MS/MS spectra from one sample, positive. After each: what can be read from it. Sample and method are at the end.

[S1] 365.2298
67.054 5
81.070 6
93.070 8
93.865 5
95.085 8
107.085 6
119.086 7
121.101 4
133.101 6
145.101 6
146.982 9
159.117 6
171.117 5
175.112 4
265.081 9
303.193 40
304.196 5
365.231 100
Best ion formula, uncertain: C21H33O5+. A better scan would help confirm this. Confidence 0.82. tR 284 s.
Fragment ions: 365.231 precursor | 175.112 C12H15O+ | 171.117 C13H15+ | 159.117 C12H15+ | 145.101 C11H13+ | 133.101 C10H13+ | 121.101 C9H13+ | 119.086 C9H11+ | 107.085 C8H11+ | 95.085 C7H11+ | 93.070 C7H9+ | 81.070 C6H9+ | 67.054 C5H7+

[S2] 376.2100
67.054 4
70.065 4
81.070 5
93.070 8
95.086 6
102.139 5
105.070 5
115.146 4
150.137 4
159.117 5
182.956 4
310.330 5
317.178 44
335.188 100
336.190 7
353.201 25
Fragments with one fitting formula: 159.117 C12H15+, 105.070 C8H9+, 95.086 C7H11+, 93.070 C7H9+, 81.070 C6H9+. Formula: undetermined. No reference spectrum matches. tR 289 s.

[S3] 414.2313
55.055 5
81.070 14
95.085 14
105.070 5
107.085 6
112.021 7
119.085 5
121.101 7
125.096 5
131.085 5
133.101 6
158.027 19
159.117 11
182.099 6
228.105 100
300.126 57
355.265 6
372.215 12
Fragments with one fitting formula: 159.117 C12H15+, 133.101 C10H13+, 131.085 C10H11+, 125.096 C8H13O+, 121.101 C9H13+, 107.085 C8H11+, 95.085 C7H11+, 81.070 C6H9+. Ranked ion formulas (unconfirmed): C21H36NO5S+ (score 0.30, explains 91%). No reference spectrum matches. tR 276 s.

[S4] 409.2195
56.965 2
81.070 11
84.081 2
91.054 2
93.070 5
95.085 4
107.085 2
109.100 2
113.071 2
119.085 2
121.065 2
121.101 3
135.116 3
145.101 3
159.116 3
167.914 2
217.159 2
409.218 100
Fragments with one fitting formula: 145.101 C11H13+, 135.116 C10H15+, 121.101 C9H13+, 121.065 C8H9O+, 119.085 C9H11+, 113.071 C5H9N2O+, 109.100 C8H13+, 107.085 C8H11+, 95.085 C7H11+, 93.070 C7H9+, 91.054 C7H7+, 84.081 C5H10N+, 81.070 C6H9+. Possible markers: 91.054 (benzyl or tropylium), 84.081 (lysine or pipecolate immonium). Formula: undetermined. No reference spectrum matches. tR 278 s.

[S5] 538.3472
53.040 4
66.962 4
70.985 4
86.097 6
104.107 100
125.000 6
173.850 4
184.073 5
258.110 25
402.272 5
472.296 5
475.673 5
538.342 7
Tentatively the lipid LPC 18:1;O (C26H52NO8P, [M+H]+). Confidence 0.62. tR 288 s.
Fragment ions: 258.110 C8H21NO6P+ | 184.073 C5H15NO4P+ | 125.000 C2H6O4P+ | 104.107 C5H14NO+ | 86.097 C5H12N+

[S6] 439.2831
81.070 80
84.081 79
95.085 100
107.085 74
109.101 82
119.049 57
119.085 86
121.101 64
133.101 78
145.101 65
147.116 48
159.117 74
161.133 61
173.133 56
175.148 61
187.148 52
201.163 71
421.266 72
Fragments with one fitting formula: 173.133 C13H17+, 161.133 C12H17+, 159.117 C12H15+, 147.116 C11H15+, 145.101 C11H13+, 133.101 C10H13+, 121.101 C9H13+, 119.085 C9H11+, 109.101 C8H13+, 107.085 C8H11+, 95.085 C7H11+, 84.081 C5H10N+, 81.070 C6H9+. Possible markers: 84.081 (lysine or pipecolate immonium). Formula: undetermined. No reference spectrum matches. tR 283 s.

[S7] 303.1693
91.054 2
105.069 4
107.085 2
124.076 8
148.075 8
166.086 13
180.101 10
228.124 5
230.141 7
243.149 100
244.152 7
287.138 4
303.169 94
Tentatively CCC1=C(C)C(=O)NC1=Cc1[nH]c(C)c(CCC(=O)O)c1C or a related isomer (C17H22N2O3, [M+H]+). Confidence 0.51. tR 274 s.
Fragment ions: 303.169 precursor | 287.138 C16H19N2O3+ loss of CH4 | 243.149 C15H19N2O+ loss of C2H4O2 | 180.101 C10H14NO2+ | 166.086 C9H12NO2+ | 148.075 C9H10NO+ | 124.076 C7H10NO+
Structure candidates for C17H22N2O3 [M+H]+, most likely first: CCC1=C(C)C(=O)NC1=Cc1[nH]c(C)c(CCC(=O)O)c1C 29% | CCC1=C(CC)C(=Cc2[nH]cc(CCC(=O)O)c2C)NC1=O 5% | CCC1=C(C)C(=O)NC1=Cc1cc(C)c(CCCC(=O)O)[nH]1 4% | none of these 62%

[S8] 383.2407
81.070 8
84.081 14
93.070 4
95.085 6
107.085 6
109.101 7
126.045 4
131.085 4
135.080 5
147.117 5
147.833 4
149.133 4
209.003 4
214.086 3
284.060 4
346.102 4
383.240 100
Fragments with one fitting formula: 147.117 C11H15+, 135.080 C9H11O+, 131.085 C10H11+, 109.101 C8H13+, 107.085 C8H11+, 95.085 C7H11+, 93.070 C7H9+, 84.081 C5H10N+, 81.070 C6H9+. Possible markers: 84.081 (lysine or pipecolate immonium). Formula: undetermined. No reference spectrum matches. tR 275 s.

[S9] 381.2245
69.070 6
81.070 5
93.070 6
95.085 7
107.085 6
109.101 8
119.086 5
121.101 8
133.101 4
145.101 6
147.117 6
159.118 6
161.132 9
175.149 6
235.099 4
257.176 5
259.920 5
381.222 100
Best ion formula, uncertain: C19H34NaO6+. This ion alone may not settle the call. Confidence 0.73. tR 280 s.
Fragment ions: 381.222 precursor | 175.149 C13H19+ | 161.132 C12H17+ | 159.118 C12H15+ | 147.117 C11H15+ | 145.101 C11H13+ | 133.101 C10H13+ | 121.101 C9H13+ | 119.086 C9H11+ | 109.101 C8H13+ | 107.085 C8H11+ | 95.085 C7H11+ | 93.070 C7H9+ | 81.070 C6H9+ | 69.070 C5H9+

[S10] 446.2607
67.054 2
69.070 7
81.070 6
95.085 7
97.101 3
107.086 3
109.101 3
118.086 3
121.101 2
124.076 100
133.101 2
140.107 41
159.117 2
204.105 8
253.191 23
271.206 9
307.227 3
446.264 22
Fragments with one fitting formula: 140.107 C8H14NO+, 124.076 C7H10NO+, 95.085 C7H11+, 81.070 C6H9+, 69.070 C5H9+. Formula: undetermined. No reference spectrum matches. tR 281 s.

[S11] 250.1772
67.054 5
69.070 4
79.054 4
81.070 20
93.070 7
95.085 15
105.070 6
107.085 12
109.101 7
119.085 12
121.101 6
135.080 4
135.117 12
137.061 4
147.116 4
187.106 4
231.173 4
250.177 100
C13H25NNaO2+; most likely C13H25NO2 as [M+Na]+. No structure assigned. This ion alone may not settle the call. Confidence 0.80. tR 284 s.
Fragment ions: 250.177 precursor | 147.116 C11H15+ | 135.117 C10H15+ | 135.080 C9H11O+ | 121.101 C9H13+ | 119.085 C9H11+ | 109.101 C8H13+ | 107.085 C8H11+ | 105.070 C8H9+ | 95.085 C7H11+ | 93.070 C7H9+ | 81.070 C6H9+ | 79.054 C6H7+ | 69.070 C5H9+ | 67.054 C5H7+

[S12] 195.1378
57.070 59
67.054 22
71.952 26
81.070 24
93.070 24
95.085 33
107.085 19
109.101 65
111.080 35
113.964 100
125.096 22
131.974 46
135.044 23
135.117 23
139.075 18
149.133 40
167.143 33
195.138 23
C12H19O2+; most likely C12H18O2 as [M+H]+. No structure assigned. Confidence 0.73. tR 287 s.
Fragment ions: 195.138 precursor | 167.143 C11H19O+ loss of CO | 149.133 C11H17+ loss of CH2O2 | 139.075 C8H11O2+ loss of C4H8 | 135.117 C10H15+ loss of C2H4O2 | 125.096 C8H13O+ loss of C4H6O | 111.080 C7H11O+ loss of C5H8O | 109.101 C8H13+ loss of C4H6O2 | 107.085 C8H11+ loss of C4H8O2 | 95.085 C7H11+ | 93.070 C7H9+ | 81.070 C6H9+ | 67.054 C5H7+ | 57.070 C4H9+

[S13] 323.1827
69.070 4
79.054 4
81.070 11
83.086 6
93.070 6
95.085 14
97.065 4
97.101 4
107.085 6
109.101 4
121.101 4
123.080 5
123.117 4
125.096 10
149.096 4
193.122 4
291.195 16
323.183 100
Fragments with one fitting formula: 123.117 C9H15+, 123.080 C8H11O+, 121.101 C9H13+, 109.101 C8H13+, 107.085 C8H11+, 97.101 C7H13+, 97.065 C6H9O+, 95.085 C7H11+, 93.070 C7H9+, 83.086 C6H11+, 81.070 C6H9+, 79.054 C6H7+, 69.070 C5H9+. Formula: undetermined. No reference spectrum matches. tR 277 s.

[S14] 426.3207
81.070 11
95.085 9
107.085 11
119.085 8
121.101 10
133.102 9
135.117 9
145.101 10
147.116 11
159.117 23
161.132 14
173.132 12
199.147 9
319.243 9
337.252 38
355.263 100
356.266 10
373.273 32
Likely Muricholic acid, CC(CCC(=O)O)C1CCC2C3C(O)C(O)C4CC(O)CCC4(C)C3CCC12C (C24H40O5, [M+NH4]+). Class: Steroids and steroid derivatives. Confidence 0.73. tR 273 s.
Fragment ions: 373.273 C24H37O3+ loss of 2 H2O + NH3 | 355.263 C24H35O2+ loss of H9NO3 | 337.252 C24H33O+ loss of H11NO4 | 199.147 C15H19+ | 173.132 C13H17+ | 161.132 C12H17+ | 159.117 C12H15+ | 147.116 C11H15+ | 145.101 C11H13+ | 135.117 C10H15+ | 133.102 C10H13+ | 121.101 C9H13+ | 119.085 C9H11+ | 107.085 C8H11+ | 95.085 C7H11+ | 81.070 C6H9+
Structure candidates for C24H40O5 [M+NH4]+, most likely first: Muricholic acid, CC(CCC(=O)O)C1CCC2C3C(O)C(O)C4CC(O)CCC4(C)C3CCC12C 73% | CC(CCC(=O)O)C1CCC2C3C(O)CC4CC(O)CCC4(C)C3C(O)CC12C 5% | none of these 22%

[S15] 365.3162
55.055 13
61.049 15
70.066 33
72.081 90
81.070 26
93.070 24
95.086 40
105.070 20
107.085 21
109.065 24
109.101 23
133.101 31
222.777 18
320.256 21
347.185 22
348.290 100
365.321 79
Composition C22H41N2O2+; not identified further. A better scan would help confirm this. Confidence 0.95. tR 279 s.
Fragment ions: 348.290 C22H38NO2+ loss of NH3 | 133.101 C10H13+ | 109.101 C8H13+ | 109.065 C7H9O+ | 107.085 C8H11+ | 105.070 C8H9+ | 95.086 C7H11+ | 93.070 C7H9+ | 81.070 C6H9+ | 72.081 C4H10N+ | 70.066 C4H8N+ | 55.055 C4H7+
Structure candidates for C22H40N2O2 [M+H]+, most likely first: CN(C)CCON=CC1CCC2(O)CC(CC3CCCCC3)CCC12C 9% | CN(C)CCON=CCC1CCC2(O)CC(C3CCCCC3)CCC12C 7% | none of these 84%

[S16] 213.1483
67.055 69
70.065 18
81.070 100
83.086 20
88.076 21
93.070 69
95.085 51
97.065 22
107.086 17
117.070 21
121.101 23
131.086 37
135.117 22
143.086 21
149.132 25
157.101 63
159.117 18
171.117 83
Losses from the precursor: 3 H2O to 159.117, CH2O2 + H2O to 149.132. Fragments with one fitting formula: 149.132 C11H17+, 135.117 C10H15+, 121.101 C9H13+, 107.086 C8H11+, 97.065 C6H9O+, 95.085 C7H11+, 93.070 C7H9+, 83.086 C6H11+, 81.070 C6H9+, 67.055 C5H7+. Formula: undetermined. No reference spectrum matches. tR 274 s.

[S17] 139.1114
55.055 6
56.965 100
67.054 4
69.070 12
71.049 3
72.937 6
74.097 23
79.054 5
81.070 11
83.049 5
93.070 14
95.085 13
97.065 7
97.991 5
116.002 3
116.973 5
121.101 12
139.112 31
Composition C9H15O+; not identified further. Some main peaks are unassigned, so the spectrum may be mixed. tR 277 s.

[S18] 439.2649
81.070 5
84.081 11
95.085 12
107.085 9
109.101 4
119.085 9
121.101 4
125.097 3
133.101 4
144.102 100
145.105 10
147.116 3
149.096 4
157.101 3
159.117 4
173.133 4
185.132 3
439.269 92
Fragments with one fitting formula: 144.102 C7H14NO2+, 119.085 C9H11+, 107.085 C8H11+, 95.085 C7H11+, 84.081 C5H10N+. Ranked ion formulas (unconfirmed): C19H39N2O9+ (score 0.28, explains 94%). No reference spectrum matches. tR 287 s.

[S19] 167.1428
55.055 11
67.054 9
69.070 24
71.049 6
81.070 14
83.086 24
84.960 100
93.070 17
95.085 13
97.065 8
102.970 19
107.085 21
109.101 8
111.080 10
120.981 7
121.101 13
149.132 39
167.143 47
Composition C11H19O+; not identified further. Confidence 1.00. tR 273 s.
Fragment ions: 167.143 precursor | 149.132 C11H17+ loss of H2O | 121.101 C9H13+ loss of C2H6O | 111.080 C7H11O+ loss of C4H8 | 109.101 C8H13+ loss of C3H6O | 107.085 C8H11+ loss of C3H8O | 97.065 C6H9O+ loss of C5H10 | 95.085 C7H11+ loss of C4H8O | 93.070 C7H9+ loss of C4H10O | 83.086 C6H11+ loss of C5H8O | 81.070 C6H9+ loss of C5H10O | 71.049 C4H7O+ loss of C7H12 | 69.070 C5H9+ loss of C6H10O | 67.054 C5H7+ | 55.055 C4H7+

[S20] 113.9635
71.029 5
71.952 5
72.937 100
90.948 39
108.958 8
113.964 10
Reads as iron adduct ion (FeC2H4NO+). Confidence 0.97. tR 277 s.

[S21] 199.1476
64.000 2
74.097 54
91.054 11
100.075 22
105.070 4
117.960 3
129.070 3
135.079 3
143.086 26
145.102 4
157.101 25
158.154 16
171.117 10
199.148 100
Best ion formula, uncertain: C15H19+. tR 283 s.

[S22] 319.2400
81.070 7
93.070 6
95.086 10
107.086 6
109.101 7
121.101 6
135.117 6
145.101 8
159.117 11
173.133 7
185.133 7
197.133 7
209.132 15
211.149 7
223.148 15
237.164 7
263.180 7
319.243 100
Best ion formula, uncertain: C24H31+. Confidence 0.77. tR 282 s.
Fragment ions: 319.243 precursor | 263.180 C20H23+ loss of C4H8 | 237.164 C18H21+ loss of C6H10 | 223.148 C17H19+ loss of C7H12 | 211.149 C16H19+ | 209.132 C16H17+ | 197.133 C15H17+ | 185.133 C14H17+ | 173.133 C13H17+ | 159.117 C12H15+ | 145.101 C11H13+ | 135.117 C10H15+ | 121.101 C9H13+ | 109.101 C8H13+ | 107.086 C8H11+ | 95.086 C7H11+ | 93.070 C7H9+ | 81.070 C6H9+

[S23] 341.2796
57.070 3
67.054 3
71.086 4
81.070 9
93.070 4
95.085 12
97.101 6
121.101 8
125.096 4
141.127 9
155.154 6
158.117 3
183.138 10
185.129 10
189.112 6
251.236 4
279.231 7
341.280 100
Best ion formula, uncertain: C19H37N2O3+. A better scan would help confirm this. Confidence 0.85. tR 287 s.
Fragment ions: 341.280 precursor | 279.231 C18H31O2+ loss of CH6N2O | 251.236 C17H31O+ loss of C2H6N2O2 | 185.129 C9H17N2O2+ | 183.138 C11H19O2+ | 158.117 C8H16NO2+ | 155.154 C9H19N2+ | 141.127 C9H17O+ | 125.096 C8H13O+ | 121.101 C9H13+ | 97.101 C7H13+ | 95.085 C7H11+ | 93.070 C7H9+ | 81.070 C6H9+ | 71.086 C5H11+ | 67.054 C5H7+ | 57.070 C4H9+

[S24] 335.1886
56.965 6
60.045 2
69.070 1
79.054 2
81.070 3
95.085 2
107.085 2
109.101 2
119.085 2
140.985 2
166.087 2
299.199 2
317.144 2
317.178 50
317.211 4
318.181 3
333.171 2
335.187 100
Best ion formula, uncertain: C19H28ClN2O+. A better scan would help confirm this. Confidence 0.81. tR 286 s.
Fragment ions: 335.187 precursor | 317.178 C19H26ClN2+ loss of H2O | 81.070 C6H9+

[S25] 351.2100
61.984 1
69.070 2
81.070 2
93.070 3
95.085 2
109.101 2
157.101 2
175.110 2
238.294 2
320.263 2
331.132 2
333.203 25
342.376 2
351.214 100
Fragments with one fitting formula: 157.101 C12H13+, 109.101 C8H13+, 95.085 C7H11+, 93.070 C7H9+, 81.070 C6H9+, 69.070 C5H9+. Formula: undetermined. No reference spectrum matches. tR 286 s.

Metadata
Sample origin: Mus musculus
Instrument: Q Exactive
Extract: methanol-water (1:1)
Material: stool
Sleep: ad libitum
Time: necropsy
Latitude and longitude as deposited: 42.06 N, 87.67 W
Method: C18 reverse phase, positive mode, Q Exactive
Treatment: MV
Strain: C57BL/6N
Project: ONR Primary - Stool
